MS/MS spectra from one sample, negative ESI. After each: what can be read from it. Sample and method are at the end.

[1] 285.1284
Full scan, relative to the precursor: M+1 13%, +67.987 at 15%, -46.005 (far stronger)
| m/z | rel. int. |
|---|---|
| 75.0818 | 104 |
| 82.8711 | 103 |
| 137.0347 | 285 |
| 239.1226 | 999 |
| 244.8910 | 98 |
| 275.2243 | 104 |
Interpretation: Neutral losses: CH2O2 to 239.1226. No formula scored well. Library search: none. Elutes at 9.5 min.

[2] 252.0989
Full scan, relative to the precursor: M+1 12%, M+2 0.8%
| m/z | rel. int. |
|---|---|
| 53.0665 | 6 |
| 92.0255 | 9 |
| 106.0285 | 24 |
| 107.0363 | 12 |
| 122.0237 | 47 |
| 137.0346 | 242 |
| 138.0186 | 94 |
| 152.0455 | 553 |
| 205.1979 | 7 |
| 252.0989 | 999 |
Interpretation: Best ion formula, uncertain: C11H14N3O4-. Elutes at 7.8 min.
Peak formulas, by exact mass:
- 106.0285 = C6H4NO-
- 122.0237 = C6H4NO2-
- 138.0186 = C6H4NO3-
- 152.0455 = C6H6N3O2-
- 252.0989 = precursor
Structure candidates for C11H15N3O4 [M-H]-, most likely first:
- tert-butyl N-(4-nitroanilino)carbamate, CC(C)(C)OC(=O)NNc1ccc([N+](=O)[O-])cc1, p=0.18
- something else, p=0.82

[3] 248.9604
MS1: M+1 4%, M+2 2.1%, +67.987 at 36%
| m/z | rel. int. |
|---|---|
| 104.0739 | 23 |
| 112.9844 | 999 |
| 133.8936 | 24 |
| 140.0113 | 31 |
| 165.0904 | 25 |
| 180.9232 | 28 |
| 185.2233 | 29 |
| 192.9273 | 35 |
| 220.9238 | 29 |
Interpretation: Reads as inorganic or metal-containing ion. Elutes at 7.7 min.

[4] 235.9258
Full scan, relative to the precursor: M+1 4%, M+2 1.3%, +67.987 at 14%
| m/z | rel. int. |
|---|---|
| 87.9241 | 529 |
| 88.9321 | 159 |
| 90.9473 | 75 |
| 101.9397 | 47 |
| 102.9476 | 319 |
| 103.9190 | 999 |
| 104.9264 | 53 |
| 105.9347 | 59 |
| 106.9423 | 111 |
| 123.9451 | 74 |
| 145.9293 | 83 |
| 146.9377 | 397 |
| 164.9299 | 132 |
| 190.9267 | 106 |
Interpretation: Reads as inorganic or metal-containing ion. Elutes at 7.9 min.

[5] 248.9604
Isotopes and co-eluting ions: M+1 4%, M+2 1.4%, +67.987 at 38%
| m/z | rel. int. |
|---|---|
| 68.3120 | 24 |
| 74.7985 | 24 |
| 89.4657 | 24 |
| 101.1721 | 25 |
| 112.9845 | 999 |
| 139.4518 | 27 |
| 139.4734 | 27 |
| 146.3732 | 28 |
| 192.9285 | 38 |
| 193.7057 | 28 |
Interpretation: Probably not a sample metabolite as such: salt cluster ion, C4H4O8Na3-. Elutes at 8.4 min.

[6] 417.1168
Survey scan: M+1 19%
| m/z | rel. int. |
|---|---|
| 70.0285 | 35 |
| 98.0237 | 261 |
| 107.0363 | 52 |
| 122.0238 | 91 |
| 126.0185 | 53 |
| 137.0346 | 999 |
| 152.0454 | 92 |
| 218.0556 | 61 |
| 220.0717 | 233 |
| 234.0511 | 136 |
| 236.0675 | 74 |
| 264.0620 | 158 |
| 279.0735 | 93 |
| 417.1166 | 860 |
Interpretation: No formula scored well. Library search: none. Elutes at 8.5 min.

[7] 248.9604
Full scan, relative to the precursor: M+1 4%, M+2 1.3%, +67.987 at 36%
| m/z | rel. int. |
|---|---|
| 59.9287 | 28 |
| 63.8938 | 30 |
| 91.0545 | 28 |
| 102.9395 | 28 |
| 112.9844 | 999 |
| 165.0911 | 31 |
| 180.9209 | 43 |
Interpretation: Probably not a sample metabolite as such: salt cluster ion, C4H4O8Na3-. This scan alone may not settle the call. Elutes at 8.6 min.

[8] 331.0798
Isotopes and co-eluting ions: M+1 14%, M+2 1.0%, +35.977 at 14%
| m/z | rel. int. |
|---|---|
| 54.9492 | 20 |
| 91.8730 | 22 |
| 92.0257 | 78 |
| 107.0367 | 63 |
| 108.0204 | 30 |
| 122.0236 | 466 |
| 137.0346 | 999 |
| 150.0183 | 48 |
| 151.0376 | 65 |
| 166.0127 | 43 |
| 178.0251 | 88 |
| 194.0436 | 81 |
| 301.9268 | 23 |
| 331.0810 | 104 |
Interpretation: Likely 1,3-bis(4-nitroanilino)urea, O=C(NNc1ccc([N+](=O)[O-])cc1)NNc1ccc([N+](=O)[O-])cc1 (C13H12N6O5, [M-H]-). Elutes at 9.4 min.
Peak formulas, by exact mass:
- 92.0257 = C4H2N3-
- 107.0367 = C4H3N4-
- 122.0236 = C6H4NO2- (piece *c1ccc([N+](=O)[O-])cc1)
- 150.0183 = C7H4NO3-
- 178.0251 = C7H4N3O3- (piece *C(=O)NNc1ccc([N+](=O)[O-])cc1)
- 331.0810 = precursor
Structure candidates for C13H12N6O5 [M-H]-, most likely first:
- 1,3-bis(4-nitroanilino)urea, O=C(NNc1ccc([N+](=O)[O-])cc1)NNc1ccc([N+](=O)[O-])cc1, p=0.72
- something else, p=0.28

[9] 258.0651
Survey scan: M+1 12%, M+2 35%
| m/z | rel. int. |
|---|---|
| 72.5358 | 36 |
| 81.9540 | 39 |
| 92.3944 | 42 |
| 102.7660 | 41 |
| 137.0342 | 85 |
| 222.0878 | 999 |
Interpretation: Ion C10H13ClN3O3-, likely [M+Cl]- of C10H13N3O3; structure open. Another ion of the same compound would help confirm this. Elutes at 8.2 min.
Peak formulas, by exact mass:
- 222.0878 = C10H12N3O3- (HCl lost)

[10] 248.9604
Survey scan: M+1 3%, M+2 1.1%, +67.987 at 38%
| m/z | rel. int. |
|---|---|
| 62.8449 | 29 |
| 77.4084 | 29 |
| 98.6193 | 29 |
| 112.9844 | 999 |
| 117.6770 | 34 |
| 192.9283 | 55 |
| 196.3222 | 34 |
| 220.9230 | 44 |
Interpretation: Reads as inorganic or metal-containing ion. Elutes at 8.9 min.

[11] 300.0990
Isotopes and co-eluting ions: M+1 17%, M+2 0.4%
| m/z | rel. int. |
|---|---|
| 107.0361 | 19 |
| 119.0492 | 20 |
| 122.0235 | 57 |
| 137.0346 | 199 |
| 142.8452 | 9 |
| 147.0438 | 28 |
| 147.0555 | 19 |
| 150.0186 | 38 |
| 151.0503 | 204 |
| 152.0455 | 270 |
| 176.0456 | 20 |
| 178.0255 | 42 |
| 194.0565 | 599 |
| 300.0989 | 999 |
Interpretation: Ranked ion formulas (unconfirmed): C15H14N3O4- 0.63. If right, neutral C15H15N3O4, [M-H]-. If C15H14N3O4-: fragment formulas: 194.0565 C8H8N3O3-, 178.0255 C7H4N3O3-, 152.0455 C6H6N3O2-, 151.0503 C7H7N2O2-, 150.0186 C7H4NO3-, 147.0438 C9H7O2-, 122.0235 C6H4NO2-. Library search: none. Elutes at 8.0 min.

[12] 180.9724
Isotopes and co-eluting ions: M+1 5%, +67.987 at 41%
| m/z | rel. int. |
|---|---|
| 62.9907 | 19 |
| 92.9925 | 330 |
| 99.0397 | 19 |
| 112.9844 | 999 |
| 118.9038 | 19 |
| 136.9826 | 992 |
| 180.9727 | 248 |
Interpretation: Reads as inorganic or metal-containing ion. Elutes at 9.3 min.

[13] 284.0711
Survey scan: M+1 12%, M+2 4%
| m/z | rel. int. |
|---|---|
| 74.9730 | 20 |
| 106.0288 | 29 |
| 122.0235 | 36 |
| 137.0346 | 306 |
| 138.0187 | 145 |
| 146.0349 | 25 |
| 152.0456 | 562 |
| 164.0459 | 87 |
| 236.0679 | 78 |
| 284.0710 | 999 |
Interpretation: Neutral losses: CH4S to 236.0679. No formula scored well. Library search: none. Elutes at 7.8 min.

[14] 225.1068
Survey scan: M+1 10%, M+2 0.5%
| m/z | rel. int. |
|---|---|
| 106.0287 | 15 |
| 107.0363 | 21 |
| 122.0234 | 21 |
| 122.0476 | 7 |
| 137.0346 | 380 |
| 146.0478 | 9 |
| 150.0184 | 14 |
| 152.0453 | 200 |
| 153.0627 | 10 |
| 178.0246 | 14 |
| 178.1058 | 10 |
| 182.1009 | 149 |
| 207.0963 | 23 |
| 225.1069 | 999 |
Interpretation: Neutral losses: HNCO to 182.1009. No formula scored well. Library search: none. Elutes at 8.2 min.

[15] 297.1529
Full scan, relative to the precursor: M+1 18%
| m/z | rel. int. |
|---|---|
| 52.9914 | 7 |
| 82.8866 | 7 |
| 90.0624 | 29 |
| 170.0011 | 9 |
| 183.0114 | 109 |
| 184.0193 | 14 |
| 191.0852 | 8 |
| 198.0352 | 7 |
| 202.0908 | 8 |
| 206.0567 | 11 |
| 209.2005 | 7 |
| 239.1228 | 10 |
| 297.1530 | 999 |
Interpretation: Ion C16H25O3S-, likely [M-H]- of C16H26O3S; structure open. This scan alone may not settle the call. Elutes at 9.6 min.
Peak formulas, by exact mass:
- 183.0114 = C8H7O3S-
- 184.0193 = C8H8O3S-•
- 297.1530 = precursor
Structure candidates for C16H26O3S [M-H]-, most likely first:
- 4-decan-3-ylbenzenesulfonic acid, CCCCCCCC(CC)c1ccc(S(=O)(=O)O)cc1, p=0.17
- 4-decan-2-ylbenzenesulfonic acid, CCCCCCCCC(C)c1ccc(S(=O)(=O)O)cc1, p=0.06
- 4-decylbenzenesulfonic acid, CCCCCCCCCCc1ccc(S(=O)(=O)O)cc1, p=0.04
- 4-decan-5-ylbenzenesulfonic acid, CCCCCC(CCCC)c1ccc(S(=O)(=O)O)cc1, p=0.04
- C10-LAS, CCCCCCC(CCC)c1ccc(S(=O)(=O)O)cc1, p=0.03
- something else, p=0.66

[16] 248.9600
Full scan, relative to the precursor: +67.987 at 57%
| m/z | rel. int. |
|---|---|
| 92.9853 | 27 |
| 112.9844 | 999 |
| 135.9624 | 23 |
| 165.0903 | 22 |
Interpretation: Reads as inorganic or metal-containing ion. Elutes at 9.3 min.

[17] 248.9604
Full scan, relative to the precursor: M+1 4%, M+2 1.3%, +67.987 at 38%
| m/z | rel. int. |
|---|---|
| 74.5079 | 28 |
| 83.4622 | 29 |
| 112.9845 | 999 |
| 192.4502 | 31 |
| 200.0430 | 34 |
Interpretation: Probably not a sample metabolite as such: salt cluster ion, C4H4O8Na3-. This scan alone may not settle the call. Elutes at 9.6 min.

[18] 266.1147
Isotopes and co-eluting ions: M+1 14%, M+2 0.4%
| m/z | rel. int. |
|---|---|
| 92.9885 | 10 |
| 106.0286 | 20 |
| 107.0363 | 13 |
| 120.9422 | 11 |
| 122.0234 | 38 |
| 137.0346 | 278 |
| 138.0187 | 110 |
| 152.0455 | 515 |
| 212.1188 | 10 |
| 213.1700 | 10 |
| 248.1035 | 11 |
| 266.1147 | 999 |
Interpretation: No formula scored well. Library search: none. Elutes at 9.0 min.

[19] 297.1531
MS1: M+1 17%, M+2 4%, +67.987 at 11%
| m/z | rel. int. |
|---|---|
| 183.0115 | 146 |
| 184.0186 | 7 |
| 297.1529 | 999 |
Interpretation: Ion C16H25O3S-, likely [M-H]- of C16H26O3S; structure open. Class: Benzene and substituted derivatives. Elutes at 9.7 min.
Peak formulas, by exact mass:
- 183.0115 = C8H7O3S-
- 297.1529 = precursor
Structure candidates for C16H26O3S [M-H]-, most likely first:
- 4-decan-3-ylbenzenesulfonic acid, CCCCCCCC(CC)c1ccc(S(=O)(=O)O)cc1, p=0.19
- 4-decan-2-ylbenzenesulfonic acid, CCCCCCCCC(C)c1ccc(S(=O)(=O)O)cc1, p=0.07
- 4-decylbenzenesulfonic acid, CCCCCCCCCCc1ccc(S(=O)(=O)O)cc1, p=0.05
- 4-decan-5-ylbenzenesulfonic acid, CCCCCC(CCCC)c1ccc(S(=O)(=O)O)cc1, p=0.04
- C10-LAS, CCCCCCC(CCC)c1ccc(S(=O)(=O)O)cc1, p=0.04
- something else, p=0.61

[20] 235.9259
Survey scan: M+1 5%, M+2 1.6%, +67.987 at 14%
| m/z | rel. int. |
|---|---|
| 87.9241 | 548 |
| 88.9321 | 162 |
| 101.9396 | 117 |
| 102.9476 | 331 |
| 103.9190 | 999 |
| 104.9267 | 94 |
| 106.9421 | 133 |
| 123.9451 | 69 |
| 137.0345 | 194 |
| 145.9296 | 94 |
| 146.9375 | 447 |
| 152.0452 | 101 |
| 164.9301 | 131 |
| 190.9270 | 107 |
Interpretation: Reads as inorganic or metal-containing ion. Elutes at 9.4 min.

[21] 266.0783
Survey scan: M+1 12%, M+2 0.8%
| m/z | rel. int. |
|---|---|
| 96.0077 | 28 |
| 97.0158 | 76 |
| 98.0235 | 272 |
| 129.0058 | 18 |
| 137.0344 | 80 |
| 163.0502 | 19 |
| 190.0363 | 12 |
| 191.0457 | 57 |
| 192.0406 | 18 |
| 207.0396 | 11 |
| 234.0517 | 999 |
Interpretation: Neutral losses: CH4O to 234.0517. Ranked ion formulas (unconfirmed): C11H12N3O5- 0.33. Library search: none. Elutes at 7.3 min.

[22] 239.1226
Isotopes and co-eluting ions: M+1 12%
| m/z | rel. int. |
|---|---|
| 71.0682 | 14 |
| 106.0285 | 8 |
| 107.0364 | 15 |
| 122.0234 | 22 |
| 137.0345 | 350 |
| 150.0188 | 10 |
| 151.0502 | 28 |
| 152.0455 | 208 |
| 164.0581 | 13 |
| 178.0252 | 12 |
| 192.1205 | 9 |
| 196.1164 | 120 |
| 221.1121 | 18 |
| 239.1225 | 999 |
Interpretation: Neutral losses: HNCO to 196.1164. No formula scored well. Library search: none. Elutes at 9.5 min.

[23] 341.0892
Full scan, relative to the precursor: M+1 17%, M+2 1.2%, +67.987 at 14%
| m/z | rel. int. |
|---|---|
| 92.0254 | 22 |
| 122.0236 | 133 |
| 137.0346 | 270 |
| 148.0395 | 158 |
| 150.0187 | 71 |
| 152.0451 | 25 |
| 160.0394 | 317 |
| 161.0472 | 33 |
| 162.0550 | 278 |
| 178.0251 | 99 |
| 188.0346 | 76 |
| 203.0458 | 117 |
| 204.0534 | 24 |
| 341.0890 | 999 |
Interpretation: Best ion formula, uncertain: C16H13N4O5-. Elutes at 7.2 min.
Peak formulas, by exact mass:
- 92.0254 = C4H2N3-
- 122.0236 = C6H4NO2-
- 148.0395 = C8H6NO2-
- 150.0187 = C7H4NO3-
- 152.0451 = C6H6N3O2-
- 160.0394 = C9H6NO2-
- 162.0550 = C9H8NO2-
- 178.0251 = C7H4N3O3-
- 188.0346 = C10H6NO3-
- 203.0458 = C10H7N2O3-
- 341.0890 = precursor

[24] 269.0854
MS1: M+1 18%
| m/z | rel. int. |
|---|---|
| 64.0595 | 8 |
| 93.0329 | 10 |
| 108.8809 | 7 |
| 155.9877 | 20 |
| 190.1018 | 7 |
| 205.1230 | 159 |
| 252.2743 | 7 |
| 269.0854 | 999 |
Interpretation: Likely 4-heptanoylbenzenesulfonic acid, CCCCCCC(=O)c1ccc(S(=O)(=O)O)cc1 (C13H18O4S, [M-H]-). Elutes at 9.5 min.
Peak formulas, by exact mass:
- 155.9877 = C6H4O3S-•
- 205.1230 = C13H17O2- (O2S lost)
- 269.0854 = precursor
Structure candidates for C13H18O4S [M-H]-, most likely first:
- 4-heptanoylbenzenesulfonic acid, CCCCCCC(=O)c1ccc(S(=O)(=O)O)cc1, p=0.79
- something else, p=0.21

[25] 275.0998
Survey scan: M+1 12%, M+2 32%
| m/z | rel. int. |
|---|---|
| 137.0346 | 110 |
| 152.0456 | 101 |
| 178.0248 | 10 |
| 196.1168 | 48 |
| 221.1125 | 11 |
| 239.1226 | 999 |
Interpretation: Neutral losses: HCl to 239.1226. Ranked ion formulas (unconfirmed): C17H17ClF- 0.08. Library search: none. Elutes at 9.5 min.

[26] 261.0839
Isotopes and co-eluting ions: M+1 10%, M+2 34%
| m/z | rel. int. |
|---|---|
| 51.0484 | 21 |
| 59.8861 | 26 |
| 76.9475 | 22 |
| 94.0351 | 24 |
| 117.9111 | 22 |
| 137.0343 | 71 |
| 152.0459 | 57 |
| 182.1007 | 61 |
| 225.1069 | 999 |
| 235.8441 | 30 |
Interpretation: Neutral losses: HCl to 225.1069. No formula scored well. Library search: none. Elutes at 8.2 min.

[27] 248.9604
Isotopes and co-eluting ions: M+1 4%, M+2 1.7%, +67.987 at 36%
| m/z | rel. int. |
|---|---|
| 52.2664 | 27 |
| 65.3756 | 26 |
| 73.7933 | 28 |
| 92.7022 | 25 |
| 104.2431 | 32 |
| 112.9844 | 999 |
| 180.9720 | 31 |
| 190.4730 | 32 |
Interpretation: Probably not a sample metabolite as such: salt cluster ion, C4H4O8Na3-. This scan alone may not settle the call. Elutes at 9.1 min.

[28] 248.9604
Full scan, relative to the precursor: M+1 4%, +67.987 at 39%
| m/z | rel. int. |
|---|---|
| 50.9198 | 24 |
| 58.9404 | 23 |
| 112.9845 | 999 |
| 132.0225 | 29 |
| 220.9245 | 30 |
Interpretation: Reads as inorganic or metal-containing ion. Elutes at 8.3 min.

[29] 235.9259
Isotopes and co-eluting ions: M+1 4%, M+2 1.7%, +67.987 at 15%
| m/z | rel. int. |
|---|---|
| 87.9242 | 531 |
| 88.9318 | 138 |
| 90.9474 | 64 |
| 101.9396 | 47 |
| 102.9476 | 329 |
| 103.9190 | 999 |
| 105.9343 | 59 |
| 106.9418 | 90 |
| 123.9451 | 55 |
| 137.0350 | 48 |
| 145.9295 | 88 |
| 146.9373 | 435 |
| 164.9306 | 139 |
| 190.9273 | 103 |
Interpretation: Reads as inorganic or metal-containing ion. Elutes at 8.7 min.

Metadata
Source: Homo sapiens
Acquired on: Thermo Q Exactive HF hybrid Orbitrap
Preparation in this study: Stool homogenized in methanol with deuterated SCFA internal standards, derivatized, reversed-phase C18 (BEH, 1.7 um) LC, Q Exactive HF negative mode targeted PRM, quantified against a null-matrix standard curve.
Material: stool
Clinical group: no peanut allergy
Time: mid-childhood
Method: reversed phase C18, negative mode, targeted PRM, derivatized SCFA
Sample metadata: treatment: control_mid-childhood
Title: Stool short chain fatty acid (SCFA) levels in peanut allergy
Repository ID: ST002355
